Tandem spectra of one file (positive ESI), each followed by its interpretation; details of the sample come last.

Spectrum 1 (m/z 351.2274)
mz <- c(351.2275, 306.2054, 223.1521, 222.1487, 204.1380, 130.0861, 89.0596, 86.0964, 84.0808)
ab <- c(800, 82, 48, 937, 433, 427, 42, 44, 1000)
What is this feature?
Candidate ion formulas, none certain: C19H31N2O4+ (score 0.66, explains 85%). If right, neutral C19H30N2O4, [M+H]+. Assuming C19H31N2O4+: main product ions: 306.2054 C18H28NO3+, 222.1487 C13H20NO2+, 204.1380 C13H18NO+, 130.0861 C6H12NO2+, 86.0964 C5H12N+, 84.0808 C5H10N+. RT 1.9 min.

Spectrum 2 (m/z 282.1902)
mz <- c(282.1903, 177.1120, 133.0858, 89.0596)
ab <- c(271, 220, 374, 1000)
ion <- c("C12H28NO6+ (precursor)", "C8H17O4+", NA, "C4H9O2+")
What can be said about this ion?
[M+NH4]+ of C12H24O6, probably 18-Crown-6, C1COCCOCCOCCOCCOCCO1. Class: Organooxygen compounds. RT 2.1 min.
Structure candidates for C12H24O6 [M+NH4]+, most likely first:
18-Crown-6, C1COCCOCCOCCOCCOCCO1: 0.79
something else: 0.21

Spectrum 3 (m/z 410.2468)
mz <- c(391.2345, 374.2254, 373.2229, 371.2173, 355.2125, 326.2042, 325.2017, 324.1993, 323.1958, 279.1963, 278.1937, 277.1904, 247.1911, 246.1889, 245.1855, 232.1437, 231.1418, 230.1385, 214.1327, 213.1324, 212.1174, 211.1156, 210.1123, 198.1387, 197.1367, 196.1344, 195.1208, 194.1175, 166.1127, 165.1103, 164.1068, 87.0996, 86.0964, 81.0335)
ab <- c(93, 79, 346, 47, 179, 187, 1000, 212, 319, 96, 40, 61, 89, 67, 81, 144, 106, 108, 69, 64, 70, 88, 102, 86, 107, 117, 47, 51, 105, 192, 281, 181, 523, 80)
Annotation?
Low-mass fragments fit 164.1068 C10H14NO+, 86.0964 C5H12N+, 81.0335 C5H5O+. Commonly read as 86.0964 (leucine or isoleucine immonium), though other structures fit. RT 1.9 min.

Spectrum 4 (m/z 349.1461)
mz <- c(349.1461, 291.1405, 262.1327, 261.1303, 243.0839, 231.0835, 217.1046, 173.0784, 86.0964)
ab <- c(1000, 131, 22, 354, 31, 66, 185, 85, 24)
ion <- c("C13H26NaO9+ (precursor)", "C11H24NaO7+ loss of C2H2O2", NA, "C10H22NaO6+ loss of C3H4O3", "C9H16NaO6+", "C8H16NaO6+", "C8H18NaO5+", "C6H14NaO4+", NA)
Identity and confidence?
Ion formula probably C13H26NaO9+. Another ion of the same compound would help confirm this. RT 2.0 min.

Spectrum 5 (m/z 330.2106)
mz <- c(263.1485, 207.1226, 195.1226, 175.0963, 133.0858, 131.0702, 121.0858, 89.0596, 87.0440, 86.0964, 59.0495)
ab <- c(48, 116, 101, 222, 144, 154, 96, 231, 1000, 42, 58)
ion <- c("C12H23O6+ loss of CH9NO2", NA, "C8H19O5+", "C8H15O4+", NA, "C6H11O3+", "C5H13O3+", "C4H9O2+", "C4H7O2+", NA, "C3H7O+")
Best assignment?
Ion C13H32NO8+, likely [M+NH4]+ of C13H28O8; structure open. RT 1.9 min.
Structure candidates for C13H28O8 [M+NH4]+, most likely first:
OCCOCCOCCOCCOCCOCC(O)CO: 0.06
COC(O)COCCOCCOCCOCCOCCO: 0.05
something else: 0.89

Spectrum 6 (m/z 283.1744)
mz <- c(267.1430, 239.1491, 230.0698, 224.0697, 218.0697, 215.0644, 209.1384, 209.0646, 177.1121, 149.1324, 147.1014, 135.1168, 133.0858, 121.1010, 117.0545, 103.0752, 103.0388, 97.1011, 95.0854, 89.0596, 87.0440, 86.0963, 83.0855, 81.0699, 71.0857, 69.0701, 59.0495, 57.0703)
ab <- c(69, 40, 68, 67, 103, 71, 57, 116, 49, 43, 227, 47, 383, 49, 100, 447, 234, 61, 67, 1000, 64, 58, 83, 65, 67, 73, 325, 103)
ion <- c("C11H23O7+ loss of CH4", "C10H23O6+ loss of C2H4O", NA, NA, NA, NA, "C9H21O5+ loss of C3H6O2", NA, "C8H17O4+", "C11H17+", "C7H15O3+", "C10H15+", NA, "C9H13+", "C5H9O3+", "C5H11O2+", "C4H7O3+", "C7H13+", "C7H11+", "C4H9O2+", "C4H7O2+", NA, "C6H11+", "C6H9+", "C5H11+", "C5H9+", "C3H7O+", "C4H9+")
Best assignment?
[M+H]+ of C12H26O7; best candidate, uncertain: Hexaethylene glycol, OCCOCCOCCOCCOCCOCCO. RT 2.0 min.
Structure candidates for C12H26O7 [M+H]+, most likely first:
Hexaethylene glycol, OCCOCCOCCOCCOCCOCCO: 0.58
COCC(O)COCCOCCOCC(O)COC: 0.06
COCCOCCOCCOCCOCCOCO: 0.05
something else: 0.31

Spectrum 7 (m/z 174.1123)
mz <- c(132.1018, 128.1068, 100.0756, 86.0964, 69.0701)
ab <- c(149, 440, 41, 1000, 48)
ion <- c("C6H14NO2+ loss of C2H2O", "C7H14NO+ loss of CH2O2", "C5H10NO+ loss of C3H6O2", "C5H12N+ loss of C3H4O3", "C5H9+")
Identity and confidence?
[M+H]+ of C8H15NO3; a weak lead is N-acetyl-l-leucine, CC(=O)NC(CC(C)C)C(=O)O or something close to it. RT 2.0 min.
Structure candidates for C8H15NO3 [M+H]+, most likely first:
N-acetyl-l-leucine, CC(=O)NC(CC(C)C)C(=O)O: 0.63
N-Acetyl-allo-isoleucine, CCC(C)C(NC(C)=O)C(=O)O: 0.06
N-acetyl-d-norleucine, CCCCC(NC(C)=O)C(=O)O: 0.06
something else: 0.25

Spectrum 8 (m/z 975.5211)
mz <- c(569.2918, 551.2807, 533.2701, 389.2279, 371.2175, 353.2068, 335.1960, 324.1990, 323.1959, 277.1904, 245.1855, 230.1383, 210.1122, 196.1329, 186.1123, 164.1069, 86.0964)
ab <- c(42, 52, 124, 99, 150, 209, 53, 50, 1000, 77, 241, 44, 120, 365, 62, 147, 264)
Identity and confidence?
Low-mass fragments fit 164.1069 C10H14NO+, 86.0964 C5H12N+. Commonly read as 86.0964 (leucine or isoleucine immonium), though other structures fit. RT 1.9 min.

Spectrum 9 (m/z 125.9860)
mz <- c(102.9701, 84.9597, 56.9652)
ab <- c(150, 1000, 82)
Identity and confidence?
Probably not a sample metabolite as such: calcium adduct ion, CaC3H4NO2+. RT 1.9 min.

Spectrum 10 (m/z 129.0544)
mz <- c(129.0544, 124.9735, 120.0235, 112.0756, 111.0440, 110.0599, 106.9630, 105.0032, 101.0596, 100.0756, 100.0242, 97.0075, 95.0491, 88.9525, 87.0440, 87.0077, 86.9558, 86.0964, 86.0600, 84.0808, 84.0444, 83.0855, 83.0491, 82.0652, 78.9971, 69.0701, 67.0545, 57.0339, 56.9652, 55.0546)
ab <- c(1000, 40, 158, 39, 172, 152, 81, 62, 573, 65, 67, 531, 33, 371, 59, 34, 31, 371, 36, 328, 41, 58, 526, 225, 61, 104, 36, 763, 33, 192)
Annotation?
Mass differences fit H2O to 111.0440, CO to 101.0596, CH2O2 to 83.0491, C2H2O3 to 55.0546. Low-mass fragments fit 111.0440 C6H7O2+, 101.0596 C5H9O2+, 87.0440 C4H7O2+, 84.0444 C4H6NO+, 83.0491 C5H7O+, 69.0701 C5H9+, 57.0339 C3H5O+, 55.0546 C4H7+. RT 2.0 min.

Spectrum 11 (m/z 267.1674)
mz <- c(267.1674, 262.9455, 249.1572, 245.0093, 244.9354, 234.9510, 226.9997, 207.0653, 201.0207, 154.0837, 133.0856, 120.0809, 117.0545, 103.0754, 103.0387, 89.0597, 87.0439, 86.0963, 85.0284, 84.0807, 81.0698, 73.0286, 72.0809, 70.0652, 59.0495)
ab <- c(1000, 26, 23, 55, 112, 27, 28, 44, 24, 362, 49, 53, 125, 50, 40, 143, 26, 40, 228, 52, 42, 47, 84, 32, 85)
ion <- c("C12H24N2NaO3+ (precursor)", NA, "C12H22N2NaO2+ loss of H2O", NA, NA, NA, NA, NA, NA, "C6H13NNaO2+", NA, "C8H10N+", "C5H9O3+", "C5H11O2+", "C4H7O3+", NA, "C4H7O2+", "C5H12N+", "C4H5O2+", "C5H10N+", "C6H9+", "C3H5O2+", "C4H10N+", "C4H8N+", "C3H7O+")
What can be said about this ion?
Ion C12H24N2NaO3+, likely [M+Na]+ of C12H24N2O3; structure open. This scan alone may not settle the call. RT 1.9 min.

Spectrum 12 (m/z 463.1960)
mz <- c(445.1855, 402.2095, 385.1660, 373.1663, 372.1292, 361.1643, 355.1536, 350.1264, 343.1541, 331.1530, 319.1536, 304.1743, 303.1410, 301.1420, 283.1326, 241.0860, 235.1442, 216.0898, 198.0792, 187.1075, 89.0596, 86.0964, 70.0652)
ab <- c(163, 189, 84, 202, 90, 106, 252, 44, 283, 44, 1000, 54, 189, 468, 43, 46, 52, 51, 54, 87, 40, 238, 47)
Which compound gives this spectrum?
Mass differences fit H2O to 445.1855. Low-mass fragments fit 86.0964 C5H12N+. Commonly read as 86.0964 (leucine or isoleucine immonium), though other structures fit. RT 2.0 min.

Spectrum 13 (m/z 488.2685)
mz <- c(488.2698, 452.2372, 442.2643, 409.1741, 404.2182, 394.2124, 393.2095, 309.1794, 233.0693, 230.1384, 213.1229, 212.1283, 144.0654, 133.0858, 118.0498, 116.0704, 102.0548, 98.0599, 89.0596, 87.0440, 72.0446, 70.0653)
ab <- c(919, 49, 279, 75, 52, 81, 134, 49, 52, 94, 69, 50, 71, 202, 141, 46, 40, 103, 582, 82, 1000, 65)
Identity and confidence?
Mass differences fit CH2O2 to 442.2643. Low-mass fragments fit 144.0654 C6H10NO3+, 118.0498 C4H8NO3+, 98.0599 C5H8NO+, 89.0596 C4H9O2+, 87.0440 C4H7O2+, 72.0446 C3H6NO+, 70.0653 C4H8N+. Commonly read as 89.0596 (polyethylene glycol unit), though other structures fit. RT 2.1 min.

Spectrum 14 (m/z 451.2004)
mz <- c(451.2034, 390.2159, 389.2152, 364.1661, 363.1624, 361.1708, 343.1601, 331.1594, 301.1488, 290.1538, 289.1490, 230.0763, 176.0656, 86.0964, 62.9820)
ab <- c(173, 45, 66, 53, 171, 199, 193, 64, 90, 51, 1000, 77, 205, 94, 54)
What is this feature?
Mass differences fit C6H10O5 to 289.1490. Low-mass fragments fit 86.0964 C5H12N+. Candidate ion formulas, none certain: C21H31N4O5S+ (score 0.24, explains 86%). RT 2.0 min.

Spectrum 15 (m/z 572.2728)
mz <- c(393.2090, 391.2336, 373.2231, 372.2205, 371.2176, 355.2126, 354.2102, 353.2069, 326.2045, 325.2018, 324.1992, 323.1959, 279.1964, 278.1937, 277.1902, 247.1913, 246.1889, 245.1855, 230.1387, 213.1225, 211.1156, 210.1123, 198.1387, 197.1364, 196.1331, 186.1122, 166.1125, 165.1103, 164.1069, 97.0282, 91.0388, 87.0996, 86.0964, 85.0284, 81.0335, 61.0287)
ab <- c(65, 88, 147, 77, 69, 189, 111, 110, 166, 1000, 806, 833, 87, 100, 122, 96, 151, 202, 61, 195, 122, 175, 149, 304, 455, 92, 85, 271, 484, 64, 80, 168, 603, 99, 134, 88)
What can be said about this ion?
Low-mass fragments fit 164.1069 C10H14NO+, 97.0282 C5H5O2+, 91.0388 C3H7O3+, 86.0964 C5H12N+, 85.0284 C4H5O2+, 81.0335 C5H5O+, 61.0287 C2H5O2+. Commonly read as 86.0964 (leucine or isoleucine immonium), though other structures fit. RT 1.9 min.

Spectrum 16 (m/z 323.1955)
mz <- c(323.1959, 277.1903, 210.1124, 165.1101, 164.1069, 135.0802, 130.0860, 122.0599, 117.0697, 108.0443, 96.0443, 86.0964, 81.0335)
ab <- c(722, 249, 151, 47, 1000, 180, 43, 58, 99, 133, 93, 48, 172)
ion <- c("C17H27N2O4+ (precursor)", "C16H25N2O2+ loss of CH2O2", "C11H16NO3+", NA, "C10H14NO+", "C9H11O+", "C6H12NO2+", "C7H8NO+", "C9H9+", "C6H6NO+", "C5H6NO+", "C5H12N+", "C5H5O+")
Identity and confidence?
Ion C17H27N2O4+, likely [M+H]+ of C17H26N2O4; structure open. Class: Carboxylic acids and derivatives. RT 1.9 min.

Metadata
Organism or sample type: Homo sapiens
Mass spectrometer: Q Exactive
Study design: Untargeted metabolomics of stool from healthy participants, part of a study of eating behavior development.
Method: C18 RP-UHPLC, Q Exactive, positive mode
Clinical group: healthy
Material: stool
Extract: ethanol-water (9:1)
Dataset: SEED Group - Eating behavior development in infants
